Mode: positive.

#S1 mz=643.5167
59.050 55 "C3H7O+"
66.996 68
67.055 51 "C5H7+"
81.070 68 "C6H9+"
86.097 90 "C5H12N+"
95.086 44 "C7H11+"
104.107 999 "C5H14NO+"
109.101 45 "C8H13+"
248.002 61
260.950 48
262.253 417 "C18H32N+"
280.263 144
291.992 63
415.256 104
500.483 704 "C34H62NO+"
501.489 99
518.398 86 "C28H57NO5P+"
518.492 181
Result: [M+H]+ of C36H71N2O5P; a weak lead is CCCCCCCCCC=CCCC=CC(O)C(COP(=O)(O)CCN)NC(=O)CCCCCCCCCCCCCCC or something close to it. Observed at 35.6 min.
Chance of each structure for C36H71N2O5P [M+H]+: CCCCCCCCCC=CCCC=CC(O)C(COP(=O)(O)CCN)NC(=O)CCCCCCCCCCCCCCC (35%); none of these (65%)

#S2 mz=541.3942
57.034 70 "C3H5O+"
59.050 999 "C3H7O+"
89.060 140 "C4H9O2+"
101.060 180 "C5H9O2+"
104.107 68
117.091 201 "C6H13O2+"
513.102 59
Result: [M+H]+ of C27H56O10; best candidate, uncertain: PPG (9), CC(O)COC(C)COC(C)COC(C)COC(C)COC(C)COC(C)COC(C)COC(C)CO. Observed at 35.6 min.
Chance of each structure for C27H56O10 [M+H]+: PPG (9), CC(O)COC(C)COC(C)COC(C)COC(C)COC(C)COC(C)COC(C)COC(C)CO (61%); none of these (39%)

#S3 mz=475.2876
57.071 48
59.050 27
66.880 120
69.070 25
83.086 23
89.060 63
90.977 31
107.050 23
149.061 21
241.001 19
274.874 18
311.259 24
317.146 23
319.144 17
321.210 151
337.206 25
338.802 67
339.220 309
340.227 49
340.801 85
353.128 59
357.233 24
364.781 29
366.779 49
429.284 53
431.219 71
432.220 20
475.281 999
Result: Neutral losses: CH2O2 to 429.284. Small ions: 107.050 C7H7O+, 89.060 C4H9O2+, 83.086 C6H11+, 69.070 C5H9+. Commonly read as 89.060 (polyethylene glycol unit), though other structures fit. Observed at 35.6 min.

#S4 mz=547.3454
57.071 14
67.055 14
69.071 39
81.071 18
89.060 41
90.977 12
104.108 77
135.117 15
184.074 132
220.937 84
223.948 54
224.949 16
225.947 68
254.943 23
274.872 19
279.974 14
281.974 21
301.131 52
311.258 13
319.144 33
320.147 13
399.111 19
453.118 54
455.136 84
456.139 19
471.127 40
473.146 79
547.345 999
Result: Small ions: 135.117 C10H15+, 104.108 C5H14NO+, 89.060 C4H9O2+, 69.071 C5H9+. Commonly read as 104.108 (choline), 89.060 (polyethylene glycol unit), though other structures fit. Observed at 35.7 min.

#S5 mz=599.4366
57.035 46 "C3H5O+"
59.050 999 "C3H7O+"
86.097 41
89.061 95 "C4H9O2+"
90.978 88
101.061 186 "C5H9O2+"
104.108 383
117.092 194 "C6H13O2+"
Result: [M+H]+ of C30H62O11; a weak lead is CC(O)COC(C)COC(C)COC(C)COC(C)COCC(C)OCC(C)OCC(C)OCC(C)OCC(C)O or something close to it. Observed at 35.7 min.
Chance of each structure for C30H62O11 [M+H]+: PPG (10), CC(O)COC(C)COC(C)COC(C)COC(C)COC(C)COC(C)COC(C)COC(C)COC(C)CO (30%); CC(O)COC(C)COC(C)COC(C)COC(C)COCC(C)OCC(C)OCC(C)OCC(C)OCC(C)O (9%); none of these (61%)

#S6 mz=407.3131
57.071 25 "C4H9+"
59.060 19
69.071 26 "C5H9+"
81.019 40 "CH5O4+"
85.102 19 "C6H13+"
89.060 25
129.054 36 "C4H10NaO3+"
133.101 19 "C10H13+"
250.179 32
407.315 999 "C23H44NaO4+ (precursor)"
Result: Likely the lipid MG 20:1 (C23H44O4, [M+Na]+). Another ion of the same compound would help confirm this. Observed at 35.7 min.

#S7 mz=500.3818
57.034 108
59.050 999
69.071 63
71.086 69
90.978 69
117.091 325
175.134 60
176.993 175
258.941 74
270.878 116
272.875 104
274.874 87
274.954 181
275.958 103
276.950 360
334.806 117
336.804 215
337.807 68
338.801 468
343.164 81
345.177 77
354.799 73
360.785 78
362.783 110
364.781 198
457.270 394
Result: Likely PPG (8), CC(O)COC(C)COC(C)COC(C)COC(C)COC(C)COC(C)COC(C)CO (C24H50O9, [M+NH4]+). Some main peaks are unassigned, so the spectrum may be mixed. Observed at 35.7 min.

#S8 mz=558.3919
59.050 126 "C3H7O+"
86.097 165 "C5H12N+"
104.107 640 "C5H14NO+"
117.091 41 "C6H13O2+"
146.982 54 "C2H5NaO4P+"
499.316 999 "C25H49NaO6P+ (C3H9N lost)"
500.319 114
Result: Likely formula C28H58NO6P ([M+Na]+, ion C28H58NNaO6P+). Observed at 35.7 min.
Chance of each structure for C28H58NO6P [M+Na]+: CCCCCCCCCCCCCCCCCCOCC(CP(=O)([O-])OCC[N+](C)(C)C)OC(C)=O (18%); 1-octadecyl-2-(1E-ethenyl)-glycero-3-phosphocholine, C=COC(COCCCCCCCCCCCCCCCCCC)COP(=O)([O-])OCC[N+](C)(C)C (13%); CCCCCCC=CCCCCCCCCCCCOCC(COP(=O)([O-])OCC[N+](C)(C)C)OC (5%); none of these (64%)

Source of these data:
Source: Bathymodiolus puteoserpentis
Acquired on: Q Exactive
Preparation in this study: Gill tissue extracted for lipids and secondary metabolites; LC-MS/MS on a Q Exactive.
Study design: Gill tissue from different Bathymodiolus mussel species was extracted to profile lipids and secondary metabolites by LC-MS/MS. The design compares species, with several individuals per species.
Sample metadata: material: gill tissue
Study: Bathymodiolus comp
Tags: metabolomics
